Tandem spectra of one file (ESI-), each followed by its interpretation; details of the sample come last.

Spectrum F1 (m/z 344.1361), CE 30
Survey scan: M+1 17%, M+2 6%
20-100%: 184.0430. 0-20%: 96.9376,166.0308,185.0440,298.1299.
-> Neutral losses: CH2O2 to 298.1299. Ranked ion formulas (unconfirmed): C12H26NO8S- 0.44. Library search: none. tR 13.0 min.

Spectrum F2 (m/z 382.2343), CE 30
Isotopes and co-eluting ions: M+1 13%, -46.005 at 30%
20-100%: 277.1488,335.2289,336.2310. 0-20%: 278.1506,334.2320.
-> Ranked ion formulas (unconfirmed): C17H37NO6P- 0.23. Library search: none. tR 13.0 min.

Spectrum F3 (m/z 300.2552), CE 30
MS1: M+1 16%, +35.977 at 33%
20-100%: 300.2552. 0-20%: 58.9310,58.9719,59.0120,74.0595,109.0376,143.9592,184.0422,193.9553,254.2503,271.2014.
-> Neutral losses: CH2O2 to 254.2503. Fragments with one fitting formula: 74.0595 C3H8NO-, 59.0120 C2H3O2-. No formula scored well. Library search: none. tR 13.0 min.

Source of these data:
Organism: Mus musculus
Mass spectrometer: Thermo Q Exactive Orbitrap
Preparation in this study: 20 mg kidney homogenized in cold methanol with 2-chlorophenylalanine, filtered; HSS T3 reversed-phase UPLC, Q Exactive Orbitrap, positive and negative modes.
Run details: strain: C57BL/6; method: negative mode; material: kidney; treatment: sham surgery; time: day 21 after surgery
Title: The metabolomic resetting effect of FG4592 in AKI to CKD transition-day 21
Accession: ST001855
